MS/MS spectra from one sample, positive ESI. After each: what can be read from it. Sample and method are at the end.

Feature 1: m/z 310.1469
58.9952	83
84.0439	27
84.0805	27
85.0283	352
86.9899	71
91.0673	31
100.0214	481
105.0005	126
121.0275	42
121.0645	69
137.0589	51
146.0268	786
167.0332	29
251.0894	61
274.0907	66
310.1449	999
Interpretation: Ranked ion formulas (unconfirmed): C16H24NO3S+ (76% of fragment height). The first would be C16H23NO3S as [M+H]+. Under C16H24NO3S+: fragment formulas: 146.0268 C5H8NO2S+, 137.0589 C8H9O2+, 121.0645 C8H9O+, 121.0275 C7H5O2+, 105.0005 C3H5O2S+, 100.0214 C4H6NS+, 86.9899 C3H3OS+, 85.0283 C4H5O2+, 58.9952 C2H3S+. Retention time: 218 s.

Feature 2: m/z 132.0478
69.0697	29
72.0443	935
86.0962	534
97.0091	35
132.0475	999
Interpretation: Low-mass fragments fit 72.0443 C3H6NO+. Retention time: 245 s.

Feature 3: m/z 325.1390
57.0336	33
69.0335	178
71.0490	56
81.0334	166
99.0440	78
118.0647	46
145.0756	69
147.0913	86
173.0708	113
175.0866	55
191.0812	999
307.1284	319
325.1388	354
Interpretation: [M+H]+ of C15H20N2O6, probably Quinoxalinedione + 2Methyl +, Cc1cc2[nH]c(=O)c(=O)n(CC(O)C(O)C(O)CO)c2cc1C. Likely class: Diazanaphthalenes. Confidence 0.83. Retention time: 225 s.
Possible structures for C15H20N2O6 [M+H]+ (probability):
  Quinoxalinedione + 2Methyl +, Cc1cc2[nH]c(=O)c(=O)n(CC(O)C(O)C(O)CO)c2cc1C 0.83
  other 0.17
Annotated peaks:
  69.0335 = C4H5O+
  71.0490 = C4H7O+
  81.0334 = C5H5O+
  99.0440 = C5H7O2+
  118.0647 = C8H8N+
  145.0756 = C9H9N2+
  147.0913 = C9H11N2+
  173.0708 = C10H9N2O+
  175.0866 = C10H11N2O+
  191.0812 = C10H11N2O2+
  307.1284 = C15H19N2O5+ loss of H2O
  325.1388 = C15H21N2O6+ (precursor)

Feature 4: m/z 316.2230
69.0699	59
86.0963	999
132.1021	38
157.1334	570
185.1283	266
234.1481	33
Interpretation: Likely formula C15H29N3O4 ([M+H]+, ion C15H30N3O4+). Confidence 0.81. Retention time: 240 s.
Annotated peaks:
  69.0699 = C5H9+
  86.0963 = C5H12N+
  157.1334 = C8H17N2O+
  185.1283 = C9H17N2O2+

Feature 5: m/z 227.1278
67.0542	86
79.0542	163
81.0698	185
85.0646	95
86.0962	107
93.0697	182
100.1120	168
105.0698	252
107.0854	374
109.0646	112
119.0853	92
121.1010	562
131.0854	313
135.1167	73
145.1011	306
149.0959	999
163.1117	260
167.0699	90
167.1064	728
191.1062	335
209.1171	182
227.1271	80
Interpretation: Mass differences fit 2 H2O to 191.1062, C2H4O2 to 167.1064, CH2O2 + H2O to 163.1117, C6H10O4 to 81.0698. Low-mass fragments fit 163.1117 C11H15O+, 149.0959 C10H13O+, 135.1167 C10H15+, 121.1010 C9H13+, 119.0853 C9H11+, 109.0646 C7H9O+, 107.0854 C8H11+, 105.0698 C8H9+, 93.0697 C7H9+, 86.0962 C5H12N+, 85.0646 C5H9O+, 81.0698 C6H9+, 79.0542 C6H7+, 67.0542 C5H7+. Retention time: 246 s.

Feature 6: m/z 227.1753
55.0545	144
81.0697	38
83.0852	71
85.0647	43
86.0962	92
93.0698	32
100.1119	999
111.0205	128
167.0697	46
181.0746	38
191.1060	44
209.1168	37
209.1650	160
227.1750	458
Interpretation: Likely formula C12H22N2O2 ([M+H]+, ion C12H23N2O2+). Confidence 0.89. Retention time: 215 s.
Possible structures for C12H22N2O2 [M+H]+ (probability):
  1,8-diazacyclotetradecane-2,7-dione, O=C1CCCCC(=O)NCCCCCCN1 0.43
  other 0.57
Annotated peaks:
  55.0545 = C4H7+
  83.0852 = C6H11+
  85.0647 = C5H9O+
  86.0962 = C5H12N+
  100.1119 = C6H14N+
  209.1650 = C12H21N2O+ loss of H2O
  227.1750 = C12H23N2O2+ (precursor)

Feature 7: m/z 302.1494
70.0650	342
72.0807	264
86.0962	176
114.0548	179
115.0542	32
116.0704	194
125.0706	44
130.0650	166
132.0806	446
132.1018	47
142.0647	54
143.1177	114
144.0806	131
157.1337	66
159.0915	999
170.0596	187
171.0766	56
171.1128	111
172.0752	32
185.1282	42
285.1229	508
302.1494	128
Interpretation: [M+H]+ of C16H19N3O3; probably trp-pro, NC(Cc1c[nH]c2ccccc12)C(=O)N1CCCC1C(=O)O or a near isomer. Likely class: Carboxylic acids and derivatives. Confidence 0.80. Retention time: 226 s.
Possible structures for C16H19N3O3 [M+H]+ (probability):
  trp-pro, NC(Cc1c[nH]c2ccccc12)C(=O)N1CCCC1C(=O)O 0.80
  other 0.20
Annotated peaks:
  70.0650 = C4H8N+
  72.0807 = C4H10N+
  86.0962 = C5H12N+
  114.0548 = C5H8NO2+
  116.0704 = C5H10NO2+
  125.0706 = C6H9N2O+
  130.0650 = C9H8N+
  132.0806 = C9H10N+
  132.1018 = C6H14NO2+
  142.0647 = C10H8N+
  143.1177 = C7H15N2O+
  144.0806 = C10H10N+
  159.0915 = C10H11N2+
  170.0596 = C11H8NO+
  171.0766 = C7H11N2O3+
  171.1128 = C8H15N2O2+
  285.1229 = C16H17N2O3+ loss of NH3
  302.1494 = C16H20N3O3+ (precursor)

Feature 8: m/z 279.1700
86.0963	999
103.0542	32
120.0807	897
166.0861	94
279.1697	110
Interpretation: Tentatively H-Leu-Phe-OH, CC(C)CC(N)C(=O)NC(Cc1ccccc1)C(=O)O or a related isomer (C15H22N2O3, [M+H]+). Likely class: Carboxylic acids and derivatives. Confidence 0.53. Retention time: 242 s.
Possible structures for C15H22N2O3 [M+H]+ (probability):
  H-Leu-Phe-OH, CC(C)CC(N)C(=O)NC(Cc1ccccc1)C(=O)O 0.53
  H-Ile-Phe, CCC(C)C(N)C(=O)NC(Cc1ccccc1)C(=O)O 0.06
  other 0.41
Annotated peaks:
  86.0963 = C5H12N+
  120.0807 = C8H10N+
  166.0861 = C9H12NO2+
  279.1697 = C15H23N2O3+ (precursor)

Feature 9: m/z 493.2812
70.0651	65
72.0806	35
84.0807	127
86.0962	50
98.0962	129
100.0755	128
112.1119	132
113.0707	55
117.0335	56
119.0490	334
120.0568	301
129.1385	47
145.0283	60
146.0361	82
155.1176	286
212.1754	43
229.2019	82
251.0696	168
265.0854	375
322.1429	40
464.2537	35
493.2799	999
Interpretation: Likely formula C28H36N4O4 ([M+H]+, ion C28H37N4O4+). Confidence 0.77. Retention time: 230 s.
Possible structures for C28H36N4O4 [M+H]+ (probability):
  O=C1C2c3cc(ccc3OC2c2ccc(O)cc2)C2CC(O)=NCCCN1CCCCNCCCN2 0.24
  O=C1CC2NCCCNCCCCN(CCCN1)C(=O)C=Cc1ccc(O)c(c1)Oc1ccc2cc1 0.20
  O=C1CC2NCCCNCCCCN(CCCN1)C(=O)C1c3c(cccc32)OC1c1ccc(O)cc1 0.06
  O=C1CC2NCCCCNCCCN(CCCN1)C(=O)C1c3cc2ccc3OC1c1ccc(O)cc1 0.03
  other 0.47
Annotated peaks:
  70.0651 = C4H8N+
  72.0806 = C4H10N+
  84.0807 = C5H10N+
  86.0962 = C5H12N+
  98.0962 = C6H12N+
  100.0755 = C5H10NO+
  112.1119 = C7H14N+
  113.0707 = C5H9N2O+
  117.0335 = C8H5O+
  119.0490 = C8H7O+
  120.0568 = C8H8O+•
  129.1385 = C7H17N2+
  145.0283 = C9H5O2+
  146.0361 = C9H6O2+•
  155.1176 = C8H15N2O+
  212.1754 = C11H22N3O+
  229.2019 = C11H25N4O+
  251.0696 = C16H11O3+
  265.0854 = C17H13O3+
  322.1429 = C20H20NO3+
  464.2537 = C27H34N3O4+ loss of CH3N
  493.2799 = C28H37N4O4+ (precursor)

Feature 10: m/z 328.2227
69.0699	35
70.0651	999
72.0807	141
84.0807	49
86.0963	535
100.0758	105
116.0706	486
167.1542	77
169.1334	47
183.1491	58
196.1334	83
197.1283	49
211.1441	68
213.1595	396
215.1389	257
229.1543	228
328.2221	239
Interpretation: Tentatively Leu-Val-Pro, CC(C)CC(N)C(=O)NC(C(=O)N1CCCC1C(=O)O)C(C)C or a related isomer (C16H29N3O4, [M+H]+). Likely class: Carboxylic acids and derivatives. Confidence 0.52. Retention time: 228 s.
Possible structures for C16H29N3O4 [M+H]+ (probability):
  Ile-Val-Pro, CCC(C)C(N)C(=O)NC(C(=O)N1CCCC1C(=O)O)C(C)C 0.14
  Leu-Val-Pro, CC(C)CC(N)C(=O)NC(C(=O)N1CCCC1C(=O)O)C(C)C 0.06
  Val-Ile-Pro, CCC(C)C(NC(=O)C(N)C(C)C)C(=O)N1CCCC1C(=O)O 0.06
  other 0.74
Annotated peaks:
  70.0651 = C4H8N+
  72.0807 = C4H10N+
  84.0807 = C5H10N+
  86.0963 = C5H12N+
  100.0758 = C5H10NO+
  116.0706 = C5H10NO2+
  167.1542 = C10H19N2+
  169.1334 = C9H17N2O+
  183.1491 = C10H19N2O+
  196.1334 = C11H18NO2+
  197.1283 = C10H17N2O2+
  211.1441 = C11H19N2O2+
  213.1595 = C11H21N2O2+
  215.1389 = C10H19N2O3+
  229.1543 = C11H21N2O3+ loss of C5H9NO
  328.2221 = C16H30N3O4+ (precursor)

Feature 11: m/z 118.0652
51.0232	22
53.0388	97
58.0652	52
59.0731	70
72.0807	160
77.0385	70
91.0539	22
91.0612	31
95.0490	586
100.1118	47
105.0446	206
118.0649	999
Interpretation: The ion is C8H8N+. Retention time: 210 s.

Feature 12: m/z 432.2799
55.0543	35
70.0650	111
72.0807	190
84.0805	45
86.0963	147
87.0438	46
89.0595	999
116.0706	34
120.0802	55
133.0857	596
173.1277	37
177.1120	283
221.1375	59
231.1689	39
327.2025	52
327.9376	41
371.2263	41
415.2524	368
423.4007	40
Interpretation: [M+NH4]+ of C18H38O10, probably Nonaethylene glycol, OCCOCCOCCOCCOCCOCCOCCOCCOCCO. Likely class: Organooxygen compounds. Confidence 0.85. Retention time: 244 s.
Possible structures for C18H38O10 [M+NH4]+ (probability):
  Nonaethylene glycol, OCCOCCOCCOCCOCCOCCOCCOCCOCCO 0.85
  other 0.15
Annotated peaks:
  87.0438 = C4H7O2+
  89.0595 = C4H9O2+
  133.0857 = C6H13O3+
  177.1120 = C8H17O4+
  221.1375 = C10H21O5+
  371.2263 = C16H35O9+ loss of C2H7NO
  415.2524 = C18H39O10+ loss of NH3

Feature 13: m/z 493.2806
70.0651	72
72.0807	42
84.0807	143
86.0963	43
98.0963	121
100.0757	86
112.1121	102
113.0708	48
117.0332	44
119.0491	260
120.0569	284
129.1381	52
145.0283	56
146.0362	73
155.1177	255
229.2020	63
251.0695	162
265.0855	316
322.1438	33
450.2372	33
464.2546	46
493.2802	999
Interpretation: Likely formula C28H36N4O4 ([M+H]+, ion C28H37N4O4+). Confidence 0.77. Retention time: 237 s.
Possible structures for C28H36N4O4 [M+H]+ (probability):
  O=C1C2c3cc(ccc3OC2c2ccc(O)cc2)C2CC(O)=NCCCN1CCCCNCCCN2 0.24
  O=C1CC2NCCCNCCCCN(CCCN1)C(=O)C=Cc1ccc(O)c(c1)Oc1ccc2cc1 0.20
  O=C1CC2NCCCNCCCCN(CCCN1)C(=O)C1c3c(cccc32)OC1c1ccc(O)cc1 0.06
  O=C1CC2NCCCCNCCCN(CCCN1)C(=O)C1c3cc2ccc3OC1c1ccc(O)cc1 0.03
  other 0.47
Annotated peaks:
  70.0651 = C4H8N+
  72.0807 = C4H10N+
  84.0807 = C5H10N+
  86.0963 = C5H12N+
  98.0963 = C6H12N+
  100.0757 = C5H10NO+
  112.1121 = C7H14N+
  113.0708 = C5H9N2O+
  117.0332 = C8H5O+
  119.0491 = C8H7O+
  120.0569 = C8H8O+•
  129.1381 = C7H17N2+
  145.0283 = C9H5O2+
  146.0362 = C9H6O2+•
  155.1177 = C8H15N2O+
  229.2020 = C11H25N4O+
  251.0695 = C16H11O3+
  265.0855 = C17H13O3+
  322.1438 = C20H20NO3+
  450.2372 = C26H32N3O4+ loss of C2H5N
  464.2546 = C27H34N3O4+ loss of CH3N
  493.2802 = C28H37N4O4+ (precursor)

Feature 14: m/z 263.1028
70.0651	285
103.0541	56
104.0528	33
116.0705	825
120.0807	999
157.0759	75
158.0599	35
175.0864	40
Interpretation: Likely formula C13H14N2O4 ([M+H]+, ion C13H15N2O4+). Confidence 0.72. Retention time: 215 s.
Possible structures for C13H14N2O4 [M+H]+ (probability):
  CC(=O)N1C(C(=O)O)CC2(O)c3ccccc3NC12 0.16
  other 0.84
Annotated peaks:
  70.0651 = C4H8N+
  103.0541 = C8H7+
  116.0705 = C5H10NO2+
  120.0807 = C8H10N+
  157.0759 = C10H9N2+

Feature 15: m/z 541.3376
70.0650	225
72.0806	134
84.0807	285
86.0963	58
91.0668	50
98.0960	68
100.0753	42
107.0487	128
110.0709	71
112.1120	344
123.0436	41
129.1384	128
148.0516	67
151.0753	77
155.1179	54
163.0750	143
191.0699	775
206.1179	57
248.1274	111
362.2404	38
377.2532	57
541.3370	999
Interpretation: Likely formula C30H44N4O5 ([M+H]+, ion C30H45N4O5+). Confidence 0.87. Retention time: 223 s.
Possible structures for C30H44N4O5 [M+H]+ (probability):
  COc1ccc(C=CC(=O)NCCCNCCCCNCCCNC(=O)CCc2ccc(O)cc2)cc1OC (in silico) 0.06
  COc1ccc(C=CC(=O)NCCCNCCCCN(CCCN)C(=O)CCc2ccc(O)cc2)cc1OC (in silico) 0.04
  other 0.90
Annotated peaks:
  70.0650 = C4H8N+
  72.0806 = C4H10N+
  84.0807 = C5H10N+
  86.0963 = C5H12N+
  98.0960 = C6H12N+
  100.0753 = C5H10NO+
  107.0487 = C7H7O+
  110.0709 = C5H8N3+
  112.1120 = C7H14N+
  123.0436 = C7H7O2+
  129.1384 = C7H17N2+
  151.0753 = C9H11O2+
  155.1179 = C8H15N2O+
  163.0750 = C10H11O2+
  191.0699 = C11H11O3+
  206.1179 = C12H16NO2+
  248.1274 = C14H18NO3+
  377.2532 = C20H33N4O3+
  541.3370 = C30H45N4O5+ (precursor)

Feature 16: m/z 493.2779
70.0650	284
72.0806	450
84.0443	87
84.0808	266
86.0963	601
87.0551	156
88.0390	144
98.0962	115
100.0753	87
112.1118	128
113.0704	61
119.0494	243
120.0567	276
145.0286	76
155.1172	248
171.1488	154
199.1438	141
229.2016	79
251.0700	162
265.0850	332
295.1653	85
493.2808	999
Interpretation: Likely formula C28H36N4O4 ([M+H]+, ion C28H37N4O4+). This scan alone may not settle the call. Confidence 0.80. Retention time: 245 s.
Possible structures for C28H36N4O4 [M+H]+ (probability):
  O=C1C2c3cc(ccc3OC2c2ccc(O)cc2)C2CC(O)=NCCCN1CCCCNCCCN2 0.27
  O=C1CC2NCCCNCCCCN(CCCN1)C(=O)C=Cc1ccc(O)c(c1)Oc1ccc2cc1 0.05
  O=C1CC2NCCCCNCCCN(CCCN1)C(=O)C1c3cc2ccc3OC1c1ccc(O)cc1 0.03
  O=C1CC2NCCCNCCCCN(CCCN1)C(=O)C1c3c(cccc32)OC1c1ccc(O)cc1 0.03
  other 0.62
Annotated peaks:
  70.0650 = C4H8N+
  72.0806 = C4H10N+
  84.0443 = C4H6NO+
  84.0808 = C5H10N+
  86.0963 = C5H12N+
  87.0551 = C3H7N2O+
  88.0390 = C3H6NO2+
  98.0962 = C6H12N+
  100.0753 = C5H10NO+
  112.1118 = C7H14N+
  113.0704 = C5H9N2O+
  119.0494 = C8H7O+
  120.0567 = C8H8O+•
  145.0286 = C9H5O2+
  155.1172 = C8H15N2O+
  171.1488 = C9H19N2O+
  199.1438 = C10H19N2O2+
  229.2016 = C11H25N4O+
  251.0700 = C16H11O3+
  265.0850 = C17H13O3+
  295.1653 = C15H23N2O4+
  493.2808 = C28H37N4O4+ (precursor)

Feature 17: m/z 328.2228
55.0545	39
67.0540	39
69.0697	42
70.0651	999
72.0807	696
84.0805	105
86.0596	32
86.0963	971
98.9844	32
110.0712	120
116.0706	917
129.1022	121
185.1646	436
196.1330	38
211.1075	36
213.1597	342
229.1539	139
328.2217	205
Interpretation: Tentatively Leu-Val-Pro, CC(C)CC(N)C(=O)NC(C(=O)N1CCCC1C(=O)O)C(C)C or a related isomer (C16H29N3O4, [M+H]+). Likely class: Carboxylic acids and derivatives. Confidence 0.51. Retention time: 215 s.
Possible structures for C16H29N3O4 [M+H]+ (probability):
  Ile-Val-Pro, CCC(C)C(N)C(=O)NC(C(=O)N1CCCC1C(=O)O)C(C)C 0.14
  Leu-Val-Pro, CC(C)CC(N)C(=O)NC(C(=O)N1CCCC1C(=O)O)C(C)C 0.06
  Val-Ile-Pro, CCC(C)C(NC(=O)C(N)C(C)C)C(=O)N1CCCC1C(=O)O 0.06
  other 0.74
Annotated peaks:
  69.0697 = C5H9+
  70.0651 = C4H8N+
  72.0807 = C4H10N+
  84.0805 = C5H10N+
  86.0963 = C5H12N+
  110.0712 = C5H8N3+
  116.0706 = C5H10NO2+
  129.1022 = C6H13N2O+
  185.1646 = C10H21N2O+
  213.1597 = C11H21N2O2+
  229.1539 = C11H21N2O3+ loss of C5H9NO
  328.2217 = C16H30N3O4+ (precursor)

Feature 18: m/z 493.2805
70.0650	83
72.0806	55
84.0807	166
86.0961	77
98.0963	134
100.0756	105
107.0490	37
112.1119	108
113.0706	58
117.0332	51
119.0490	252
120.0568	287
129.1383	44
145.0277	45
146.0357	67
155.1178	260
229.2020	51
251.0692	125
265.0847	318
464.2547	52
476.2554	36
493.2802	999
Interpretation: Likely formula C28H36N4O4 ([M+H]+, ion C28H37N4O4+). Confidence 0.77. Retention time: 240 s.
Possible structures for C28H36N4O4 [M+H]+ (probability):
  O=C1C2c3cc(ccc3OC2c2ccc(O)cc2)C2CC(O)=NCCCN1CCCCNCCCN2 0.24
  O=C1CC2NCCCNCCCCN(CCCN1)C(=O)C=Cc1ccc(O)c(c1)Oc1ccc2cc1 0.20
  O=C1CC2NCCCNCCCCN(CCCN1)C(=O)C1c3c(cccc32)OC1c1ccc(O)cc1 0.06
  O=C1CC2NCCCCNCCCN(CCCN1)C(=O)C1c3cc2ccc3OC1c1ccc(O)cc1 0.03
  other 0.47
Annotated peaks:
  70.0650 = C4H8N+
  72.0806 = C4H10N+
  84.0807 = C5H10N+
  86.0961 = C5H12N+
  98.0963 = C6H12N+
  100.0756 = C5H10NO+
  107.0490 = C7H7O+
  112.1119 = C7H14N+
  113.0706 = C5H9N2O+
  117.0332 = C8H5O+
  119.0490 = C8H7O+
  120.0568 = C8H8O+•
  129.1383 = C7H17N2+
  145.0277 = C9H5O2+
  146.0357 = C9H6O2+•
  155.1178 = C8H15N2O+
  229.2020 = C11H25N4O+
  251.0692 = C16H11O3+
  265.0847 = C17H13O3+
  464.2547 = C27H34N3O4+ loss of CH3N
  476.2554 = C28H34N3O4+ loss of NH3
  493.2802 = C28H37N4O4+ (precursor)

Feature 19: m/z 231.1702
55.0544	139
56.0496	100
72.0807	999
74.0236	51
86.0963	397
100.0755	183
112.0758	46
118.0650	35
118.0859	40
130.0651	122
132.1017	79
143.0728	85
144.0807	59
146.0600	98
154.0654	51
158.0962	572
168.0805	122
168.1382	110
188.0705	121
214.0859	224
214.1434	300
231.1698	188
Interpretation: Likely formula C11H22N2O3 ([M+H]+, ion C11H23N2O3+). Likely class: Carboxylic acids and derivatives. Confidence 0.99. Retention time: 210 s.
Possible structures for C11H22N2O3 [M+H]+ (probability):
  Valylleucine, CC(C)CC(NC(=O)C(N)C(C)C)C(=O)O 0.20
  ValylIsoleucine, CCC(C)C(NC(=O)C(N)C(C)C)C(=O)O 0.08
  2-(5-aminopentanoylamino)-4-methylpentanoic acid, CC(C)CC(NC(=O)CCCCN)C(=O)O 0.05
  other 0.67
Annotated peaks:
  55.0544 = C4H7+
  56.0496 = C3H6N+
  72.0807 = C4H10N+
  74.0236 = C2H4NO2+
  86.0963 = C5H12N+
  100.0755 = C5H10NO+
  112.0758 = C6H10NO+
  118.0859 = C5H12NO2+
  132.1017 = C6H14NO2+ loss of C5H9NO
  168.1382 = C10H18NO+ loss of CH5NO2
  214.1434 = C11H20NO3+ loss of NH3
  231.1698 = C11H23N2O3+ (precursor)

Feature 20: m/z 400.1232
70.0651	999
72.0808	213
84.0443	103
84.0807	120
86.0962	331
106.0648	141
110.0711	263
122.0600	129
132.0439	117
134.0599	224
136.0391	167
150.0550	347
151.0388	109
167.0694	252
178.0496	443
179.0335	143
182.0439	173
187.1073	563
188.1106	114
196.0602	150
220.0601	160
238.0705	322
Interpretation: The ion is C17H22NO10+. Confidence 1.00. Retention time: 209 s.
Possible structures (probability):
  CC(=O)NC1C(O)C=C(C(=O)O)OC1C(OC(C)=O)C(COC(C)=O)OC(C)=O as [M+H-H2O]+ 0.30
  CC(=O)OCC(OC(C)=O)C(OC(C)=O)C1OC(C(=O)O)=CC2OC(C)=NC21 as [M+H]+ 0.23
  CC(=O)NC1C(C(=O)CC(=O)O)OC(COC(C)=O)C(OC(C)=O)C1OC(C)=O as [M+H-H2O]+ 0.03
  other 0.44
Annotated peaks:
  70.0651 = C4H8N+
  72.0808 = C4H10N+
  84.0443 = C4H6NO+
  84.0807 = C5H10N+
  86.0962 = C5H12N+
  106.0648 = C7H8N+
  122.0600 = C7H8NO+
  132.0439 = C8H6NO+
  134.0599 = C8H8NO+
  136.0391 = C7H6NO2+
  150.0550 = C8H8NO2+
  151.0388 = C8H7O3+
  167.0694 = C9H11O3+
  178.0496 = C9H8NO3+
  179.0335 = C9H7O4+
  182.0439 = C8H8NO4+
  196.0602 = C9H10NO4+
  220.0601 = C11H10NO4+
  238.0705 = C11H12NO5+

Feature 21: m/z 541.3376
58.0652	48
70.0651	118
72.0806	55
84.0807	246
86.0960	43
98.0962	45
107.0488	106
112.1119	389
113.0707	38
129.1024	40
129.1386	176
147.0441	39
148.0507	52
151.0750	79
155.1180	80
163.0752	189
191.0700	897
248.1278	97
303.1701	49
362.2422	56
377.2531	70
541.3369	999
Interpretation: Likely formula C30H44N4O5 ([M+H]+, ion C30H45N4O5+). Confidence 0.88. Retention time: 220 s.
Annotated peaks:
  58.0652 = C3H8N+
  70.0651 = C4H8N+
  72.0806 = C4H10N+
  84.0807 = C5H10N+
  86.0960 = C5H12N+
  98.0962 = C6H12N+
  107.0488 = C7H7O+
  112.1119 = C7H14N+
  113.0707 = C5H9N2O+
  129.1024 = C6H13N2O+
  129.1386 = C7H17N2+
  147.0441 = C9H7O2+
  148.0507 = C7H6N3O+
  151.0750 = C9H11O2+
  155.1180 = C8H15N2O+
  163.0752 = C10H11O2+
  191.0700 = C11H11O3+
  248.1278 = C14H18NO3+
  303.1701 = C17H23N2O3+
  362.2422 = C20H32N3O3+
  377.2531 = C20H33N4O3+
  541.3369 = C30H45N4O5+ (precursor)

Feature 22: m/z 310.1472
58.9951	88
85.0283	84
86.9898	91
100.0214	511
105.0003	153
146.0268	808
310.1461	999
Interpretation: Ranked ion formulas (unconfirmed): C16H24NO3S+ (100% of fragment height). The first would be C16H23NO3S as [M+H]+. Under C16H24NO3S+: fragments: 146.0268 C5H8NO2S+, 105.0003 C3H5O2S+, 100.0214 C4H6NS+, 86.9898 C3H3OS+, 85.0283 C4H5O2+, 58.9951 C2H3S+. Retention time: 211 s.

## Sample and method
Organism: Mus musculus
Instrument: Q Exactive
Study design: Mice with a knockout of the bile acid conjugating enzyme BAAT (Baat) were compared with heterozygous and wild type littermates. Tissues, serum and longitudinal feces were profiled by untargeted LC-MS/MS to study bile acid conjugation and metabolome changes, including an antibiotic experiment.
Extract: 70% methanol
Material: feces
Data set: BAAT knockout mouse metabolome
Keywords: Mouse, bile acid, BAAT
Accession: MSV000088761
